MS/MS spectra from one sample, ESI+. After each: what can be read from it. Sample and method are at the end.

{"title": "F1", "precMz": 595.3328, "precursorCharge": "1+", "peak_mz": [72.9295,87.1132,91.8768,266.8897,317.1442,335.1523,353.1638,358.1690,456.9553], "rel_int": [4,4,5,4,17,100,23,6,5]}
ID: Formula candidates: C33H47N4O4S+ 0.09. RT = 4303 s

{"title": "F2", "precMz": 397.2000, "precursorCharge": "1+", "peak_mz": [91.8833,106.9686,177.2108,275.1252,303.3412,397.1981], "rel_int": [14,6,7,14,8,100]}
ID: C22H30NaO5+; most likely C22H30O5 as [M+Na]+. No structure assigned. RT = 4348 s

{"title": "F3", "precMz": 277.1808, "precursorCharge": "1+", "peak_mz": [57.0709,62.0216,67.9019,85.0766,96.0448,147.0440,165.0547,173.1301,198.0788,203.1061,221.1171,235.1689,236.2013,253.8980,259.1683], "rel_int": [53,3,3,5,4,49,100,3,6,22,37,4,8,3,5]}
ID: Likely 3,5-Di-tert-butyl-4-hydroxycinnamic acid, (E)-, CC(C)(C)c1cc(C=CC(=O)O)cc(C(C)(C)C)c1O (C17H24O3, [M+H]+). Class: Cinnamic acids and derivatives. RT = 4374 s.
Annotated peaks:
- 57.0709: C4H9+ (*C(C)(C)C)
- 147.0440: C9H7O2+ coumaroyl acylium
- 165.0547: C9H9O3+ (C8H16 lost)
- 203.1061: C13H15O2+ (C4H10O lost)
- 221.1171: C13H17O3+ (*c1cc(C=CC(=O)O)cc(C(C)(C)C)c1O)
Ranked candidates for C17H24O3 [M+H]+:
- 3,5-Di-tert-butyl-4-hydroxycinnamic acid, (E)-, CC(C)(C)c1cc(C=CC(=O)O)cc(C(C)(C)C)c1O: 0.71
- 6,8-ditert-butyl-2-hydroxy-2,3-dihydrochromen-4-one, CC(C)(C)c1cc2c(c(C(C)(C)C)c1)OC(O)CC2=O: 0.04
- other: 0.25

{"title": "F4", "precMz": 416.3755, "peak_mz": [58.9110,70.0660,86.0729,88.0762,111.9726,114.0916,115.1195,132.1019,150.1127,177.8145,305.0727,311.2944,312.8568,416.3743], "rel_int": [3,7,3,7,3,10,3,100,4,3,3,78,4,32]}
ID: Tentatively CCCCCCCCCCCCCCCCCC(=O)OCCN(CCO)CCO or a related isomer (C24H49NO4, [M+H]+). Class: Fatty Acyls. RT = 4433 s.
Annotated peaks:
- 70.0660: C4H8N+
- 88.0762: C4H10NO+
- 114.0916: C6H12NO+
- 132.1019: C6H14NO2+
- 311.2944: C20H39O2+ (C4H11NO2 lost)
- 416.3743: C24H50NO4+ (precursor)
Ranked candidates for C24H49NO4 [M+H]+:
- CCCCCCCCCCCCCCCCCC(=O)OCCN(CCO)CCO: 0.63
- other: 0.37

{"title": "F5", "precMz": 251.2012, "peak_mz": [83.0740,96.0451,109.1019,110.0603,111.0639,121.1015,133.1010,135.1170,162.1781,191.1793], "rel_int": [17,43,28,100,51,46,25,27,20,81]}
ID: Best ion formula, uncertain: C16H27O2+. RT = 4280 s

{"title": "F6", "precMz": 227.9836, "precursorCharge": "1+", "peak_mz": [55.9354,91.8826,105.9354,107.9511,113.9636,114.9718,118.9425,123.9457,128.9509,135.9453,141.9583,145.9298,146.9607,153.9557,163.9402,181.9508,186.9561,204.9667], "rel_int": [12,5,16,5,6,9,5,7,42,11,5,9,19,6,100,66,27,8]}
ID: Likely inorganic or metal-containing ion. RT = 4336 s

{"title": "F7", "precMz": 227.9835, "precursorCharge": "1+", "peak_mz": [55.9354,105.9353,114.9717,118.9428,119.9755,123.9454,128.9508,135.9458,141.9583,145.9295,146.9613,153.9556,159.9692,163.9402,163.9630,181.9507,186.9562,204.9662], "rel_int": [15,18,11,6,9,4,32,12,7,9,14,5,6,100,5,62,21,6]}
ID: Likely inorganic or metal-containing ion. RT = 4260 s

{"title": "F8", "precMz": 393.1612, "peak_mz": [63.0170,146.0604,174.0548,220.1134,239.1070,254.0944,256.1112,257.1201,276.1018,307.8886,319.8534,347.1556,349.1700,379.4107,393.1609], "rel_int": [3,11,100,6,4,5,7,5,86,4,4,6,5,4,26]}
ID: C26H21N2O2+; most likely C26H20N2O2 as [M+H]+. No structure assigned. Class: Indoles and derivatives. RT = 4380 s.
Annotated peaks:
- 146.0604: C9H8NO+
- 174.0548: C10H8NO2+
- 276.1018: C18H14NO2+ (C8H7N lost)
- 347.1556: C25H19N2+ (CH2O2 lost)
- 349.1700: C25H21N2+ (CO2 lost)
- 393.1609: C26H21N2O2+ (precursor)

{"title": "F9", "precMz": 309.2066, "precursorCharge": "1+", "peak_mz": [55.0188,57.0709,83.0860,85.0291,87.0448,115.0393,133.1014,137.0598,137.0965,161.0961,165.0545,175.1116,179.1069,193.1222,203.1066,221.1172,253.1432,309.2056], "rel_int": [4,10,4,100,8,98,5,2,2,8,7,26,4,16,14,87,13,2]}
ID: C18H29O4+; most likely C18H28O4 as [M+H]+. No structure assigned. RT = 4462 s.
Annotated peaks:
- 55.0188: C3H3O+
- 57.0709: C4H9+
- 85.0291: C4H5O2+
- 87.0448: C4H7O2+
- 115.0393: C5H7O3+ (C13H22O lost)
- 133.1014: C10H13+ (C8H16O4 lost)
- 161.0961: C11H13O+ (C7H16O3 lost)
- 165.0545: C9H9O3+ (C9H20O lost)
- 175.1116: C12H15O+ (C6H14O3 lost)
- 179.1069: C11H15O2+ (C7H14O2 lost)
- 193.1222: C12H17O2+ (C6H12O2 lost)
- 221.1172: C13H17O3+ (C5H12O lost)
- 253.1432: C14H21O4+ (C4H8 lost)
- 309.2056: C18H29O4+ (precursor)

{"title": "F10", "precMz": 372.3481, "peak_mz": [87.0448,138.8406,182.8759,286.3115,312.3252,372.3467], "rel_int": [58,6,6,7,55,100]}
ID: C22H46NO3+; most likely C22H45NO3 as [M+H]+. No structure assigned. RT = 4248 s

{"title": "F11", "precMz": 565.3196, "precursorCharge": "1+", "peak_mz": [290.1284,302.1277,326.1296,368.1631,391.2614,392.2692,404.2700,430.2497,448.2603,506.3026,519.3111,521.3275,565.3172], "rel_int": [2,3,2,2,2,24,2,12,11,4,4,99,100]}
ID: Formula candidates: C35H41N4O3+ 0.13. RT = 4372 s

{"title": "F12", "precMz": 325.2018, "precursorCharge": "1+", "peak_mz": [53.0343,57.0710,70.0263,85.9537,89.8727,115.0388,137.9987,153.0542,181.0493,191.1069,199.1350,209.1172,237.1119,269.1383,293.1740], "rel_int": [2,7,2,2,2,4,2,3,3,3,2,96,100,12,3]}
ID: C18H29O5+; most likely C18H28O5 as [M+H]+. No structure assigned. RT = 4257 s.
Annotated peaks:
- 115.0388: C5H7O3+
- 209.1172: C12H17O3+ (C6H12O2 lost)
- 237.1119: C13H17O4+ (C5H12O lost)
- 269.1383: C14H21O5+ (C4H8 lost)

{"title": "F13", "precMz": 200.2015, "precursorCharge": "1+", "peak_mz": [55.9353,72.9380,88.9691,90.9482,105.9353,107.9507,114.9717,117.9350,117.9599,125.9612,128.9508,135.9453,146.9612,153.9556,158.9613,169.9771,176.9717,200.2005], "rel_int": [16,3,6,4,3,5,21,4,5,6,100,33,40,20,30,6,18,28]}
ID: Best ion formula, uncertain: C12H26NO+. Much of the strong signal is not assigned to this ion. RT = 4280 s

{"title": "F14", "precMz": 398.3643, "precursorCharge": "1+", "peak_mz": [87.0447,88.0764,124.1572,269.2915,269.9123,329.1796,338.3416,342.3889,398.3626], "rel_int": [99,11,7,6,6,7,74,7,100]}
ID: Best ion formula, uncertain: C24H48NO3+. RT = 4362 s.
Annotated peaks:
- 87.0447: C4H7O2+
- 88.0764: C4H10NO+
- 338.3416: C22H44NO+ (C2H4O2 lost)
- 398.3626: C24H48NO3+ (precursor)

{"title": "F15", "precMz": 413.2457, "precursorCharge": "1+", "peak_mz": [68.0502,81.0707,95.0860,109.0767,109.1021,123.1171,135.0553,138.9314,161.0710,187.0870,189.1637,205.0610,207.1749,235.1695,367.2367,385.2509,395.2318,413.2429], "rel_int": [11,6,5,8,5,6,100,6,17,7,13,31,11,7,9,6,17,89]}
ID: Formula candidates: C24H33N2O4+ 0.60. Top candidate: [M+H]+ of C24H32N2O4. If C24H33N2O4+: fragment formulas: 235.1695 C15H23O2+, 207.1749 C14H23O+, 205.0610 C10H9N2O3+, 189.1637 C14H21+, 187.0870 C11H11N2O+, 161.0710 C9H9N2O+, 135.0553 C7H7N2O+, 123.1171 C9H15+, 109.1021 C8H13+, 109.0767 C6H9N2+, 95.0860 C7H11+, 81.0707 C6H9+, 68.0502 C4H6N+. RT = 4428 s

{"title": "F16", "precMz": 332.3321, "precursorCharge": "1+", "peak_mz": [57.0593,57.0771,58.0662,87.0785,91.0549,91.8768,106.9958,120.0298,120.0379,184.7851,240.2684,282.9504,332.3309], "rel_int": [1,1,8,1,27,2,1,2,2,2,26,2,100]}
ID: Tentatively Benzyl-dimethyl-tetradecylammonium, CCCCCCCCCCCCCC[N+](C)(C)Cc1ccccc1 or a related isomer (C23H42N, [M]+). Class: Benzene and substituted derivatives. A better scan would help confirm this. RT = 4242 s.
Annotated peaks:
- 91.0549: C7H7+
- 240.2684: C16H34N+ (C7H8 lost)
- 332.3309: C23H42N+ (precursor)
Ranked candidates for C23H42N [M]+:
- Benzyl-dimethyl-tetradecylammonium, CCCCCCCCCCCCCC[N+](C)(C)Cc1ccccc1: 0.66
- other: 0.34

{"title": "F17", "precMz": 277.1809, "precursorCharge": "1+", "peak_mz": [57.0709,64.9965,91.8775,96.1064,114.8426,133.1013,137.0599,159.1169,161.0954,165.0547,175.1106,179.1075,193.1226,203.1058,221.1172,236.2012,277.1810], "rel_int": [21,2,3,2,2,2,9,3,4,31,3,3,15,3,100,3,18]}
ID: C17H25O3+; most likely C17H24O3 as [M+H]+. No structure assigned. RT = 4346 s.
Annotated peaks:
- 57.0709: C4H9+
- 137.0599: C8H9O2+ (C9H16O lost)
- 161.0954: C11H13O+ (C6H12O2 lost)
- 165.0547: C9H9O3+ (C8H16 lost)
- 193.1226: C12H17O2+ (C5H8O lost)
- 221.1172: C13H17O3+ (C4H8 lost)
- 277.1810: C17H25O3+ (precursor)

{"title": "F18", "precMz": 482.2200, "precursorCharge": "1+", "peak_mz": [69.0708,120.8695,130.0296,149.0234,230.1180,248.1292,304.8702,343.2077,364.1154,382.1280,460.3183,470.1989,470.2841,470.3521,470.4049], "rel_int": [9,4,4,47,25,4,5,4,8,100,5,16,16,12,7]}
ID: Formula candidates: C27H32NO7+ 0.09. RT = 4407 s

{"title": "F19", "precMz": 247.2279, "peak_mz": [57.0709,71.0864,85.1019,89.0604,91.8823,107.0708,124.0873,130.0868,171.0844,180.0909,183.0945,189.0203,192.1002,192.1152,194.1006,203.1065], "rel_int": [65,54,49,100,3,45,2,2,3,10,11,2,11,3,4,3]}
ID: Tentatively 2-(2-decoxyethoxy)ethanol, CCCCCCCCCCOCCOCCO or a related isomer (C14H30O3, [M+H]+). Class: Organooxygen compounds. RT = 4463 s.
Annotated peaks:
- 57.0709: C4H9+ (C10H22O3 lost)
- 71.0864: C5H11+ (C9H20O3 lost)
- 85.1019: C6H13+ (C8H18O3 lost)
- 107.0708: C4H11O3+ (C10H20 lost)
Ranked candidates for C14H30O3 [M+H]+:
- 2-(2-decoxyethoxy)ethanol, CCCCCCCCCCOCCOCCO: 0.69
- other: 0.31

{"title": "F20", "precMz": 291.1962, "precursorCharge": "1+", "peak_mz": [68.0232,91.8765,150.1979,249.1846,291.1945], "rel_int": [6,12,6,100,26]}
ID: C18H27O3+; most likely C18H26O3 as [M+H]+. No structure assigned. RT = 4388 s.
Annotated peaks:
- 249.1846: C16H25O2+ (C2H2O lost)
- 291.1945: C18H27O3+ (precursor)

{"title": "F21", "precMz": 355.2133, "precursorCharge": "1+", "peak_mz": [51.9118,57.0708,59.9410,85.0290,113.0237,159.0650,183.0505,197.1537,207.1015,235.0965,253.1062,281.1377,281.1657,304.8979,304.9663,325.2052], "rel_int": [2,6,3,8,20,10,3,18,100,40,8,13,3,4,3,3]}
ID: Best ion formula, uncertain: C19H31O6+. RT = 4402 s.
Annotated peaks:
- 57.0708: C4H9+
- 85.0290: C4H5O2+
- 113.0237: C5H5O3+
- 159.0650: C7H11O4+ (C12H20O2 lost)
- 197.1537: C12H21O2+ (C7H10O4 lost)
- 207.1015: C12H15O3+ (C7H16O3 lost)

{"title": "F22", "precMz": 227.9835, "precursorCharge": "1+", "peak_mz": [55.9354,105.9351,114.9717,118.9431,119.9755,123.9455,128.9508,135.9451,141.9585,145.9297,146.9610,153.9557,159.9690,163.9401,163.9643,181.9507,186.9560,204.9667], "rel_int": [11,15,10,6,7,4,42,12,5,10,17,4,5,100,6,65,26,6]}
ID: Likely inorganic or metal-containing ion. RT = 4282 s

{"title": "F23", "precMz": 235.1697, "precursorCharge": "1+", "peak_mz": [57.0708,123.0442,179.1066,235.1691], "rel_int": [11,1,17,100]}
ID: Likely 3,5-Ditert-butyl-4-hydroxybenzaldehyde, CC(C)(C)c1cc(C=O)cc(C(C)(C)C)c1O (C15H22O2, [M+H]+). RT = 4449 s.
Annotated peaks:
- 57.0708: C4H9+ (*C(C)(C)C)
- 123.0442: C7H7O2+ (C8H16 lost)
- 179.1066: C11H15O2+ (*c1cc(C=O)cc(C(C)(C)C)c1O)
- 235.1691: C15H23O2+ (precursor)
Ranked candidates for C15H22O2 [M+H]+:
- 3,5-Ditert-butyl-4-hydroxybenzaldehyde, CC(C)(C)c1cc(C=O)cc(C(C)(C)C)c1O: 0.88
- 3,5-Di-tert-butylsalicylaldehyde, CC(C)(C)c1cc(C=O)c(O)c(C(C)(C)C)c1: 0.06
- other: 0.06

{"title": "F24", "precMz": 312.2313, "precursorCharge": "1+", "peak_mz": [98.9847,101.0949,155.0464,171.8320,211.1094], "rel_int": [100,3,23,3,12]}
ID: C14H35NO4P+; most likely C14H31O4P as [M+NH4]+. No structure assigned. Class: Organic phosphoric acids and derivatives. RT = 4428 s.
Annotated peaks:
- 98.9847: H4O4P+
- 155.0464: C4H12O4P+ (C10H23N lost)
- 211.1094: C8H20O4P+ (C6H15N lost)
Ranked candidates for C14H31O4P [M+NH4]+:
- dibutyl hexyl phosphate, CCCCCCOP(=O)(OCCCC)OCCCC: 0.11
- butyl ethyl octyl phosphate, CCCCCCCCOP(=O)(OCC)OCCCC: 0.04
- other: 0.85

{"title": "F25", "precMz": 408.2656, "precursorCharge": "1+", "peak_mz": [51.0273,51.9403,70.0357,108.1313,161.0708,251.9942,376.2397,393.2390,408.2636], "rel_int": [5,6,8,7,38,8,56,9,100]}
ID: Best ion formula, uncertain: C25H34N3O2+. A better scan would help confirm this. RT = 4236 s.
Annotated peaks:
- 161.0708: C9H9N2O+
- 376.2397: C24H30N3O+ (CH4O lost)
- 408.2636: C25H34N3O2+ (precursor)
Ranked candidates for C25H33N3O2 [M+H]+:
- CCC(O)CC1CCCCCCc2cc1c(C=C1N=C(c3ccc[nH]3)C=C1OC)[nH]2: 0.10
- other: 0.90

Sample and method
Organism or sample type: Streptomyces coelicolor
Instrument: Diones UltiMate 3000
Study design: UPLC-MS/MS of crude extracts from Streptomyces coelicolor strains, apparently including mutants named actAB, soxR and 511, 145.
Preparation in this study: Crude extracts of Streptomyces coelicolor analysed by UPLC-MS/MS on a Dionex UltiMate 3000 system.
Data set: Streptomyces data August 2019
Keywords: Streptomyces
